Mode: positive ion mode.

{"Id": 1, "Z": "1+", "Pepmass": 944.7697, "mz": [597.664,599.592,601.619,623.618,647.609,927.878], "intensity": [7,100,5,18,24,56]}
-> Ion formula probably C61H102NO6+. A better scan would help confirm this. Retention time: 1593 s.

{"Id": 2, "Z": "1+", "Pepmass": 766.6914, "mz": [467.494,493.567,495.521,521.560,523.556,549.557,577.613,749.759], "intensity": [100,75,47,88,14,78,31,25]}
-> Ion formula probably C47H92NO6+. A better scan would help confirm this. Retention time: 1597 s.

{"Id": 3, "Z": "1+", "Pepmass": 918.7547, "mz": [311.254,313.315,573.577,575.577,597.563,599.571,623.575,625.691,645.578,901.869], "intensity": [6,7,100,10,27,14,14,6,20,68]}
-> Ion formula probably C59H100NO6+. Retention time: 1597 s.

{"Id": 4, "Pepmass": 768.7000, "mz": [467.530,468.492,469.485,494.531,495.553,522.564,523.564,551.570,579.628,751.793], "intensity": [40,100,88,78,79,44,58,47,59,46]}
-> Ion formula probably C47H92NO6+. The selected precursor is its M+2 isotope peak. Retention time: 1599 s.

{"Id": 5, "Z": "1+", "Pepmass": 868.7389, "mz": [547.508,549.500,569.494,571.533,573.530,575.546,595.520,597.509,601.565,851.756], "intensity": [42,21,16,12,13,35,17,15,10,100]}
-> Ion formula probably C55H98NO6+. Retention time: 1601 s.

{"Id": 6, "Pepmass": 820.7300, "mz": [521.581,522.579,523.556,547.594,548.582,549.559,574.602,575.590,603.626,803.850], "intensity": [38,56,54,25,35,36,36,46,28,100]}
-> Ion formula probably C51H96NO6+. The selected precursor is its M+2 isotope peak. Retention time: 1603 s.

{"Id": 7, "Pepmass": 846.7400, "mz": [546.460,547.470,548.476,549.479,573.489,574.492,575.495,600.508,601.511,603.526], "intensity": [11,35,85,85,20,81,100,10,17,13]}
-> No confident match or formula. Retention time: 1605 s.

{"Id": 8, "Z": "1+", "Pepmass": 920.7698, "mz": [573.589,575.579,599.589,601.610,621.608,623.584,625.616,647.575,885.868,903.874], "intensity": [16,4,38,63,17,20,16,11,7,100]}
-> Ion formula probably C59H102NO6+. Retention time: 1611 s.

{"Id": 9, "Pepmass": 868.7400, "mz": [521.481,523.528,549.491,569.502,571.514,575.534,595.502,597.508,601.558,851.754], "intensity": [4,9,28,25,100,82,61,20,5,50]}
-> Ion formula probably C55H98NO6+. Some main peaks are unassigned, so the spectrum may be mixed. Retention time: 1611 s.

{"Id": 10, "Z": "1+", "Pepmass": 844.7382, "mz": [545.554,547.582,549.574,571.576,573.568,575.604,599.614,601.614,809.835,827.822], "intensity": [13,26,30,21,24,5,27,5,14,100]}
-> Ion formula probably C53H98NO6+. Retention time: 1613 s.

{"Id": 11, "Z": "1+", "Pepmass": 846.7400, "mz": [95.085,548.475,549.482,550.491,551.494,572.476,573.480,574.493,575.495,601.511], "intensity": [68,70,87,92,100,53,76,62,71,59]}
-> By mass alone: 95.085 C7H11+. Retention time: 1615 s.

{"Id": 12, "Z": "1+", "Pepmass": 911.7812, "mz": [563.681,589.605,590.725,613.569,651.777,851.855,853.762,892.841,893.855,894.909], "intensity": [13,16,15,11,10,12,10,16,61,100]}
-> Ion formula probably C57H103N2O6+. Another ion of the same compound would help confirm this. Retention time: 1615 s.

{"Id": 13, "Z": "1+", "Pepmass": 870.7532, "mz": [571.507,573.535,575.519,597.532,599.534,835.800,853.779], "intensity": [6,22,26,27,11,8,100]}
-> Ion formula C55H100NO6+; adduct and structure open. A better scan would help confirm this. Some main peaks are unassigned, so the spectrum may be mixed. Retention time: 1617 s.

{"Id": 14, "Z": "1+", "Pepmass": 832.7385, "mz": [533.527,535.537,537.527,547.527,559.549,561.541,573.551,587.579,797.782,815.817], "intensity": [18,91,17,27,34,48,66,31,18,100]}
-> Ion formula probably C52H98NO6+. Retention time: 1621 s.

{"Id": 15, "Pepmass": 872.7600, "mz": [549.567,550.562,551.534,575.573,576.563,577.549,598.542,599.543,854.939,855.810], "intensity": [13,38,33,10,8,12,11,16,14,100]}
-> Ion formula probably C55H100NO6+. The selected precursor is its M+2 isotope peak. Retention time: 1627 s.

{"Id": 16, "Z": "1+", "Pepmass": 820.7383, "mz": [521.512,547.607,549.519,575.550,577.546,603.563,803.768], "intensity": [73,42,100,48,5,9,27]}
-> Ion formula C51H98NO6+; adduct and structure open. A better scan would help confirm this. Retention time: 1629 s.

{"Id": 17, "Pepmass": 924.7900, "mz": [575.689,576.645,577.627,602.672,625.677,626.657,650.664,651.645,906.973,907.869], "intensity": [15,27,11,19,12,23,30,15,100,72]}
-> Ion formula probably C59H104NO6+. The selected precursor is its M+2 isotope peak. Retention time: 1630 s.

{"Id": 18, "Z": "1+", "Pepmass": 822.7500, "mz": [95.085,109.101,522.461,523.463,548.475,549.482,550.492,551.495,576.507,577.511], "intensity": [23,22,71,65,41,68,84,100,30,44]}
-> By mass alone: 109.101 C8H13+, 95.085 C7H11+. Retention time: 1630 s.

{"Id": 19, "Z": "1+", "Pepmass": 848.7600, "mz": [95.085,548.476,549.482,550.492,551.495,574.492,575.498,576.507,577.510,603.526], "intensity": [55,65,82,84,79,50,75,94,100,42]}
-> Ion formula C53H100NO6+; adduct and structure open. The selected precursor is its M+2 isotope peak. Retention time: 1633 s.

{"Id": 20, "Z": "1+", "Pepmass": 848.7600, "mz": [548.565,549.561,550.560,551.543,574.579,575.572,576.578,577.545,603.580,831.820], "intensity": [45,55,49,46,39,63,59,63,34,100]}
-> Ion formula probably C53H100NO6+. The selected precursor is its M+2 isotope peak. Retention time: 1633 s.

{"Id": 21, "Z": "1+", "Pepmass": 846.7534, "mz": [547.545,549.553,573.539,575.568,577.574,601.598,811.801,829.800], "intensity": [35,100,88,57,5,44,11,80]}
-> Ion formula C53H100NO6+; adduct and structure open. A better scan would help confirm this. Retention time: 1639 s.

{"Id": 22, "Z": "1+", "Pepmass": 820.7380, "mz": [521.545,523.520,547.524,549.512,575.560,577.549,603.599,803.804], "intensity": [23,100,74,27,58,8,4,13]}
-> Ion formula C51H98NO6+; adduct and structure open. A better scan would help confirm this. Retention time: 1639 s.

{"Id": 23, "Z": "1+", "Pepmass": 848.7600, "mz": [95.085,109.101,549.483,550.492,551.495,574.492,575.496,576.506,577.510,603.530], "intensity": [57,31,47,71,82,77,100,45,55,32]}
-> Ion formula C53H100NO6+; adduct and structure open. The selected precursor is its M+2 isotope peak. Retention time: 1643 s.

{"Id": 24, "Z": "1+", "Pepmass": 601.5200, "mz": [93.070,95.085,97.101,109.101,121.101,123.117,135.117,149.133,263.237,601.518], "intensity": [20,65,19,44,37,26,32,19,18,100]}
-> C39H69O4+; most likely C39H70O5 as [M+H-H2O]+. No structure assigned. (p = 0.84). Retention time: 1645 s.
Peaks:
- 601.518: precursor
- 263.237: C18H31O+
- 149.133: C11H17+
- 135.117: C10H15+
- 123.117: C9H15+
- 121.101: C9H13+
- 109.101: C8H13+
- 97.101: C7H13+
- 95.085: C7H11+
- 93.070: C7H9+

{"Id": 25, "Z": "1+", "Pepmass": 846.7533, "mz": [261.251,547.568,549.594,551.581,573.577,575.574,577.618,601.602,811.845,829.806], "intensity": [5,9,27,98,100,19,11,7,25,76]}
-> Ion formula C53H100NO6+; adduct and structure open. A better scan would help confirm this. Retention time: 1648 s.

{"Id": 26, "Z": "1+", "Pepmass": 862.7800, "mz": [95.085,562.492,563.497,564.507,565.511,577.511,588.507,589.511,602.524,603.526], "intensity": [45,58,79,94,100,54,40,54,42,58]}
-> Ion formula probably C54H102NO6+. The selected precursor is its M+2 isotope peak. Retention time: 1652 s.

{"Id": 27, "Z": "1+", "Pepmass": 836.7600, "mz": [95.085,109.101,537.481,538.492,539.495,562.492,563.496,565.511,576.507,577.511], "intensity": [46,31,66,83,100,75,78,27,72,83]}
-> Ion formula probably C52H100NO6+. The selected precursor is its M+2 isotope peak. Retention time: 1653 s.

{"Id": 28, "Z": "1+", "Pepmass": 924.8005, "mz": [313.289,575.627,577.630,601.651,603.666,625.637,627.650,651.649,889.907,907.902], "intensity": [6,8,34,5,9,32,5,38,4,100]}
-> Ion formula probably C59H106NO6+. Retention time: 1654 s.

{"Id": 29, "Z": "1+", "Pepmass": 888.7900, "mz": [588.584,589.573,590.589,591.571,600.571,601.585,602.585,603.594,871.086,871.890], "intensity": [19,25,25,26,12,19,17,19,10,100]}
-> Ion formula probably C56H104NO6+. The selected precursor is its M+2 isotope peak. Retention time: 1655 s.

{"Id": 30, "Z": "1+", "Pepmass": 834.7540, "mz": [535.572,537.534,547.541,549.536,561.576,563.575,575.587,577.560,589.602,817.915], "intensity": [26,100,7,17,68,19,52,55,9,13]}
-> Ion formula probably C52H100NO6+. Retention time: 1657 s.

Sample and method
Sample origin: Homo sapiens
MS platform: LTQ Velos ETD
Method: LC-MS/MS lipidomics positive mode
Clinical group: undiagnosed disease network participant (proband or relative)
Material: blood plasma
Dataset: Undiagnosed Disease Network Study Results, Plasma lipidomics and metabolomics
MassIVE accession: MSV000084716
